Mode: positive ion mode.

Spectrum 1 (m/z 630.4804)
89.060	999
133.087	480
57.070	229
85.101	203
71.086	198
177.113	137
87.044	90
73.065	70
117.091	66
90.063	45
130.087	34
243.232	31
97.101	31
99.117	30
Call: Tentatively CCCCCCCCCCCOCCOCCOCCOCCOCCOCCOCCOCCOCCOCCO or a related isomer (C31H64O11, [M+NH4]+). Class: Organooxygen compounds. Estimated probability 0.60. RT 318 s.
Possible structures for C31H64O11 [M+NH4]+ (probability): 60% CCCCCCCCCCCOCCOCCOCCOCCOCCOCCOCCOCCOCCOCCO | 40% none of these
Peaks: 57.070: C4H9+ | 71.086: C5H11+ | 73.065: C4H9O+ | 85.101: C6H13+ | 87.044: C4H7O2+ | 89.060: C4H9O2+ | 117.091: C6H13O2+ | 133.087: C6H13O3+ | 177.113: C8H17O4+

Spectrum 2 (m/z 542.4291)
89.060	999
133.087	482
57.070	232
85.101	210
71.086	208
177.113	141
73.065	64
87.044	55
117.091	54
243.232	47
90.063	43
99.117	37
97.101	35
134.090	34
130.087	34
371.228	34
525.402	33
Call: Tentatively CCCCCCCCCCCOCCOCCOCCOCCOCCOCCOCCOCCO or a related isomer (C27H56O9, [M+NH4]+). Estimated probability 0.60. RT 319 s.
Possible structures for C27H56O9 [M+NH4]+ (probability): 60% CCCCCCCCCCCOCCOCCOCCOCCOCCOCCOCCOCCO | 40% none of these
Peaks: 57.070: C4H9+ | 71.086: C5H11+ | 73.065: C4H9O+ | 85.101: C6H13+ | 87.044: C4H7O2+ | 89.060: C4H9O2+ | 117.091: C6H13O2+ | 133.087: C6H13O3+ | 177.113: C8H17O4+ | 243.232: C15H31O2+

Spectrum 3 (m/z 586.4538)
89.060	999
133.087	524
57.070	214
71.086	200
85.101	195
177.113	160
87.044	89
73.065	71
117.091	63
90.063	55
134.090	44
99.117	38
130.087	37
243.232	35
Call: Tentatively CCCCCCCCCCCOCCOCCOCCOCCOCCOCCOCCOCCOCCO or a related isomer (C29H60O10, [M+NH4]+). Class: Organooxygen compounds. Estimated probability 0.62. RT 319 s.
Possible structures for C29H60O10 [M+NH4]+ (probability): 62% CCCCCCCCCCCOCCOCCOCCOCCOCCOCCOCCOCCOCCO | 38% none of these
Peaks: 57.070: C4H9+ | 71.086: C5H11+ | 73.065: C4H9O+ | 85.101: C6H13+ | 87.044: C4H7O2+ | 89.060: C4H9O2+ | 117.091: C6H13O2+ | 133.087: C6H13O3+ | 177.113: C8H17O4+

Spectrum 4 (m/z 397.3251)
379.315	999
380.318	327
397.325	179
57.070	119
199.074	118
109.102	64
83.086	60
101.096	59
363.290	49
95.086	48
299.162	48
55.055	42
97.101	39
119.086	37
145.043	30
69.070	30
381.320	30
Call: Losses from the precursor: H2O to 379.315. Fragments with one fitting formula: 109.102 C8H13+, 83.086 C6H11+, 57.070 C4H9+. No confident formula. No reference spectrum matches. RT 320 s.

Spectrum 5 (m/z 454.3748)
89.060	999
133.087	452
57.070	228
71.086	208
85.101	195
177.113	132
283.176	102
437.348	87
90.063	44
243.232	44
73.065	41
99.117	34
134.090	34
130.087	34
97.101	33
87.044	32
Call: Tentatively CCCCCCCCCCCOCCOCCOCCOCCOCCOCCO or a related isomer (C23H48O7, [M+NH4]+). Class: Organooxygen compounds. Estimated probability 0.67. RT 320 s.
Possible structures for C23H48O7 [M+NH4]+ (probability): 67% CCCCCCCCCCCOCCOCCOCCOCCOCCOCCO | 33% none of these
Peaks: 57.070: C4H9+ | 71.086: C5H11+ | 73.065: C4H9O+ | 85.101: C6H13+ | 89.060: C4H9O2+ | 133.087: C6H13O3+ | 177.113: C8H17O4+ | 243.232: C15H31O2+ | 283.176: C12H27O7+ loss of C11H25N | 437.348: C23H49O7+ loss of NH3

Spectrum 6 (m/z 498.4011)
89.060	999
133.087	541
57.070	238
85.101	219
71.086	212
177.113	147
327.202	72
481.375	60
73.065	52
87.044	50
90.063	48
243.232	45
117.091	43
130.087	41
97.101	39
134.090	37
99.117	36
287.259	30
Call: Tentatively CCCCCCCCCCCOCCOCCOCCOCCOCCOCCOCCO or a related isomer (C25H52O8, [M+NH4]+). Class: Organooxygen compounds. Estimated probability 0.54. RT 320 s.
Possible structures for C25H52O8 [M+NH4]+ (probability): 54% CCCCCCCCCCCOCCOCCOCCOCCOCCOCCOCCO | 46% none of these
Peaks: 57.070: C4H9+ | 71.086: C5H11+ | 73.065: C4H9O+ | 85.101: C6H13+ | 87.044: C4H7O2+ | 89.060: C4H9O2+ | 117.091: C6H13O2+ | 133.087: C6H13O3+ | 177.113: C8H17O4+ | 243.232: C15H31O2+ | 327.202: C14H31O8+ loss of C11H25N | 481.375: C25H53O8+ loss of NH3

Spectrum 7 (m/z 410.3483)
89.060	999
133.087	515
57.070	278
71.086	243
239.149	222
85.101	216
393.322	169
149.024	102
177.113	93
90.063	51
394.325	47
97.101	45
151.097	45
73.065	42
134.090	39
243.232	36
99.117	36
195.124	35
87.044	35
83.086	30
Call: Tentatively 2-[2-[2-[2-(2-undecoxyethoxy)ethoxy]ethoxy]ethoxy]ethanol, CCCCCCCCCCCOCCOCCOCCOCCOCCO or a related isomer (C21H44O6, [M+NH4]+). Class: Organooxygen compounds. Estimated probability 0.56. RT 321 s.
Possible structures for C21H44O6 [M+NH4]+ (probability): 56% 2-[2-[2-[2-(2-undecoxyethoxy)ethoxy]ethoxy]ethoxy]ethanol, CCCCCCCCCCCOCCOCCOCCOCCOCCO | 6% CC(C)CCCCCCCCOCCOCCOCCOCCOCCO | 5% CCCCCCCC(C)CCOCCOCCOCCOCCOCCO | 5% CCC(C)CCCCCCCOCCOCCOCCOCCOCCO | 28% none of these
Peaks: 57.070: C4H9+ | 71.086: C5H11+ | 73.065: C4H9O+ | 85.101: C6H13+ | 97.101: C7H13+ | 151.097: C6H15O4+ | 239.149: C10H23O6+ loss of C11H25N | 393.322: C21H45O6+ loss of NH3

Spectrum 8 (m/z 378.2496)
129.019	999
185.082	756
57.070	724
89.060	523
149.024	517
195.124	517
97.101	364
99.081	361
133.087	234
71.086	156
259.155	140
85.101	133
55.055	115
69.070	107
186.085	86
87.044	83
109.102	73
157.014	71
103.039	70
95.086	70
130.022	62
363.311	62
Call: Fragments with one fitting formula: 133.087 C6H13O3+, 109.102 C8H13+, 103.039 C4H7O3+, 97.101 C7H13+, 95.086 C7H11+, 89.060 C4H9O2+, 87.044 C4H7O2+, 85.101 C6H13+, 71.086 C5H11+, 69.070 C5H9+, 57.070 C4H9+, 55.055 C4H7+. Commonly read as 133.087 (polyethylene glycol unit), 89.060 (polyethylene glycol unit), though other structures fit. No confident formula. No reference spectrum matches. RT 321 s.

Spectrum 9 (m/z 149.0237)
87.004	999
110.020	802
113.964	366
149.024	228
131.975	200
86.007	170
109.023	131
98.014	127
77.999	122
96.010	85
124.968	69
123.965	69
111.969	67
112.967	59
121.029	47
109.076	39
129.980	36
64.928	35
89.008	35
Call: Best ion formula, uncertain: C8H5O3+. Much of the strong signal is not assigned to this ion. RT 322 s.

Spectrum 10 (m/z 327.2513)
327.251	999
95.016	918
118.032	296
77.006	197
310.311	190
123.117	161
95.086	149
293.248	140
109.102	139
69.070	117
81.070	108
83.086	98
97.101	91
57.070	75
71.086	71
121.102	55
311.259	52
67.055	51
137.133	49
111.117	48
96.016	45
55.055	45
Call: Ion formula C17H36NaO4+; adduct and structure open. Another ion of the same compound would help confirm this. RT 322 s.

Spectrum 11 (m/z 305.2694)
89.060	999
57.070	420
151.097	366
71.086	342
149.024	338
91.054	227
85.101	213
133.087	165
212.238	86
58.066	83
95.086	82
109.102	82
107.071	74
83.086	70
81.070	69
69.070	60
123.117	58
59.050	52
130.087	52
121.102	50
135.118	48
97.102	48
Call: Tentatively 2-[2-(2-undecoxyethoxy)ethoxy]ethanol, CCCCCCCCCCCOCCOCCOCCO or a related isomer (C17H36O4, [M+H]+). Class: Organooxygen compounds. Estimated probability 0.59. RT 322 s.
Possible structures for C17H36O4 [M+H]+ (probability): 59% 2-[2-(2-undecoxyethoxy)ethoxy]ethanol, CCCCCCCCCCCOCCOCCOCCO | 41% none of these
Peaks: 57.070: C4H9+ | 59.050: C3H7O+ | 69.070: C5H9+ | 71.086: C5H11+ | 81.070: C6H9+ | 83.086: C6H11+ | 85.101: C6H13+ | 91.054: C7H7+ | 95.086: C7H11+ | 97.102: C7H13+ | 107.071: C4H11O3+ loss of C13H26O | 109.102: C8H13+ loss of C9H24O4 | 121.102: C9H13+ loss of C8H24O4 | 123.117: C9H15+ loss of C8H22O4 | 135.118: C10H15+ loss of C7H22O4 | 151.097: C6H15O4+ loss of C11H22

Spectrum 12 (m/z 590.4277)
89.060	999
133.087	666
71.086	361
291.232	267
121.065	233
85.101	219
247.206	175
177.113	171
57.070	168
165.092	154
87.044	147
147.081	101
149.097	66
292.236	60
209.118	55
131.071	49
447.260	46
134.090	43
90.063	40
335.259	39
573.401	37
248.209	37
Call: Tentatively CCCCCCCCCc1ccc(OCCOCCOCCOCCOCCOCCOCCOCCO)cc1 or a related isomer (C31H56O9, [M+NH4]+). Class: Phenol ethers. Estimated probability 0.52. RT 323 s.
Possible structures for C31H56O9 [M+NH4]+ (probability): 30% CCCCCCCCCc1ccc(OCCOCCOCCOCCOCCOCCOCCOCCO)cc1 | 20% CCCCCCC(C)(C)c1ccc(OCCOCCOCCOCCOCCOCCOCCOCCO)cc1 | 50% none of these
Peaks: 57.070: C4H9+ | 71.086: C5H11+ | 85.101: C6H13+ | 87.044: C4H7O2+ | 121.065: C8H9O+ | 131.071: C6H11O3+ | 147.081: C10H11O+ | 149.097: C10H13O+ | 165.092: C10H13O2+ | 209.118: C12H17O3+ | 247.206: C17H27O+ | 291.232: C19H31O2+ | 447.260: C22H39O9+ loss of C9H21N

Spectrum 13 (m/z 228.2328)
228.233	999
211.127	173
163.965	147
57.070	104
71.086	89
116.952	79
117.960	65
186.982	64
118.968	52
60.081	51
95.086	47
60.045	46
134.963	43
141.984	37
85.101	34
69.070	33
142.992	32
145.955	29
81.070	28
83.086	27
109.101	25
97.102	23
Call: Best ion formula, uncertain: C14H30NO+. RT 326 s.

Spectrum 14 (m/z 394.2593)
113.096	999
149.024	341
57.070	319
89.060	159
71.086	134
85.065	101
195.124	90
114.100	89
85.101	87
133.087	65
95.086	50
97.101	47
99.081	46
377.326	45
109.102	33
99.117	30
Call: C22H36NO5+; most likely C22H32O5 as [M+NH4]+. No structure assigned. Estimated probability 0.82. RT 326 s.
Peaks: 57.070: C4H9+ | 71.086: C5H11+ | 85.065: C5H9O+ | 85.101: C6H13+ | 95.086: C7H11+ | 97.101: C7H13+ | 99.081: C6H11O+ | 113.096: C7H13O+ | 149.024: C8H5O3+ | 195.124: C8H19O5+ loss of C14H17N

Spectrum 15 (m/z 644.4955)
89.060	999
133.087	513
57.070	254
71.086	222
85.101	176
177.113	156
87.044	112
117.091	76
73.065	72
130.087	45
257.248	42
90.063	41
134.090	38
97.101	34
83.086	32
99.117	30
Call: Tentatively CCCCCCCCCCCCOCCOCCOCCOCCOCCOCCOCCOCCOCCOCCO or a related isomer (C32H66O11, [M+NH4]+). Class: Organooxygen compounds. Estimated probability 0.54. RT 327 s.
Possible structures for C32H66O11 [M+NH4]+ (probability): 54% CCCCCCCCCCCCOCCOCCOCCOCCOCCOCCOCCOCCOCCOCCO | 46% none of these
Peaks: 57.070: C4H9+ | 71.086: C5H11+ | 73.065: C4H9O+ | 85.101: C6H13+ | 87.044: C4H7O2+ | 89.060: C4H9O2+ | 117.091: C6H13O2+ | 133.087: C6H13O3+ | 177.113: C8H17O4+ | 257.248: C16H33O2+

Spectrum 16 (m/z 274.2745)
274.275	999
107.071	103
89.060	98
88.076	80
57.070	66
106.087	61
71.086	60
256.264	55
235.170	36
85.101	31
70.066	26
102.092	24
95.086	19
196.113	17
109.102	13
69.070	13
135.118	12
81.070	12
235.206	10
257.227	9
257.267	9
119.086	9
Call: Ion formula C16H36NO2+; adduct and structure open. Estimated probability 1.00. RT 327 s.
Peaks: 57.070: C4H9+ | 69.070: C5H9+ | 71.086: C5H11+ | 81.070: C6H9+ loss of C10H27NO2 | 85.101: C6H13+ loss of C10H23NO2 | 95.086: C7H11+ loss of C9H25NO2 | 109.102: C8H13+ loss of C8H23NO2 | 135.118: C10H15+ loss of C6H21NO2 | 256.264: C16H34NO+ loss of H2O | 274.275: C16H36NO2+ (precursor)

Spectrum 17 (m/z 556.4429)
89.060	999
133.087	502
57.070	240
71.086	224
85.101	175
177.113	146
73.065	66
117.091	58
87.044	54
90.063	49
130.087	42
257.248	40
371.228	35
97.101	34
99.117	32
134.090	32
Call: [M+NH4]+ of C28H58O9; probably Octaethylene glycol monododecyl ether, CCCCCCCCCCCCOCCOCCOCCOCCOCCOCCOCCOCCO or a near isomer. Class: Organooxygen compounds. Estimated probability 0.74. RT 328 s.
Possible structures for C28H58O9 [M+NH4]+ (probability): 74% Octaethylene glycol monododecyl ether, CCCCCCCCCCCCOCCOCCOCCOCCOCCOCCOCCOCCO | 26% none of these
Peaks: 57.070: C4H9+ | 71.086: C5H11+ | 73.065: C4H9O+ | 85.101: C6H13+ | 87.044: C4H7O2+ | 89.060: C4H9O2+ | 117.091: C6H13O2+ | 133.087: C6H13O3+ | 177.113: C8H17O4+

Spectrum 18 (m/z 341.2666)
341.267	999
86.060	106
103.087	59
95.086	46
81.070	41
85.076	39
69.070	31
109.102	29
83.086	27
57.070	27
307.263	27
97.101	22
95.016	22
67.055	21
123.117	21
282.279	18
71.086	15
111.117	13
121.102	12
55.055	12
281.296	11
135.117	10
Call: Ion formula C18H38NaO4+; adduct and structure open. Class: Organooxygen compounds. Another ion of the same compound would help confirm this. Estimated probability 0.96. RT 330 s.
Peaks: 55.055: C4H7+ | 57.070: C4H9+ | 67.055: C5H7+ | 69.070: C5H9+ | 71.086: C5H11+ | 81.070: C6H9+ | 83.086: C6H11+ | 95.086: C7H11+ | 97.101: C7H13+ | 109.102: C8H13+ | 111.117: C8H15+ | 121.102: C9H13+ | 123.117: C9H15+ | 135.117: C10H15+ | 341.267: C18H38NaO4+ (precursor)

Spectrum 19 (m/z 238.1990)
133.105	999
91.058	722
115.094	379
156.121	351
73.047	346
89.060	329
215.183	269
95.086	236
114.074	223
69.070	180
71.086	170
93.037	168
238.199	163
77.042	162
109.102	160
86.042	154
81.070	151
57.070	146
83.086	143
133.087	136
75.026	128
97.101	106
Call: No confident formula. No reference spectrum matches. RT 331 s.

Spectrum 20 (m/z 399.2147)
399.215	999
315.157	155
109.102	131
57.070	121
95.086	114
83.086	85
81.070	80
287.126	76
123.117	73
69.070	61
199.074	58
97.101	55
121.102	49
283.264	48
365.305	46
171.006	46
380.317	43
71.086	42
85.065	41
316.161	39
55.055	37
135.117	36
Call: Fragments with one fitting formula: 135.117 C10H15+, 123.117 C9H15+, 121.102 C9H13+, 109.102 C8H13+, 97.101 C7H13+, 95.086 C7H11+, 83.086 C6H11+, 81.070 C6H9+, 71.086 C5H11+, 69.070 C5H9+, 57.070 C4H9+, 55.055 C4H7+. Candidate ion formulas, none certain: C17H36O8P+ (score 0.24, explains 84%). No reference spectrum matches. RT 332 s.

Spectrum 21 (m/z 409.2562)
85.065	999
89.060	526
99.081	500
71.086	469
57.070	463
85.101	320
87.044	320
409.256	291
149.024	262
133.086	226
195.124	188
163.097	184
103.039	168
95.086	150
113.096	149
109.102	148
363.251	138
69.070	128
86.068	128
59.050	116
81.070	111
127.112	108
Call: C21H38NaO6+; most likely C21H38O6 as [M+Na]+. No structure assigned. Another ion of the same compound would help confirm this. Estimated probability 0.87. RT 334 s.
Peaks: 57.070: C4H9+ | 59.050: C3H7O+ | 69.070: C5H9+ | 71.086: C5H11+ | 81.070: C6H9+ | 85.065: C5H9O+ | 85.101: C6H13+ | 87.044: C4H7O2+ | 95.086: C7H11+ | 99.081: C6H11O+ | 103.039: C4H7O3+ | 109.102: C8H13+ | 113.096: C7H13O+ | 127.112: C8H15O+ | 149.024: C8H5O3+ | 163.097: C7H15O4+ | 195.124: C8H19O5+ | 363.251: C20H36NaO4+ loss of CH2O2 | 409.256: C21H38NaO6+ (precursor)

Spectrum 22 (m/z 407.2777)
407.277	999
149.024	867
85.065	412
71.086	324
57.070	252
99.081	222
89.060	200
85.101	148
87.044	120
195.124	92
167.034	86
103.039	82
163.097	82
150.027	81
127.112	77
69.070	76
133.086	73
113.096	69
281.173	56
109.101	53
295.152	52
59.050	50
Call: Fragments with one fitting formula: 133.086 C6H13O3+, 127.112 C8H15O+, 109.101 C8H13+, 103.039 C4H7O3+, 89.060 C4H9O2+, 87.044 C4H7O2+, 85.101 C6H13+, 71.086 C5H11+, 69.070 C5H9+, 59.050 C3H7O+, 57.070 C4H9+. Commonly read as 89.060 (polyethylene glycol unit), though other structures fit. Candidate ion formulas, none certain: C24H39O5+ (score 0.28, explains 90%). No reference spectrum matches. RT 335 s.

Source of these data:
Acquired on: Q-Exactive
Run type: blank
Data set: assorted dataset
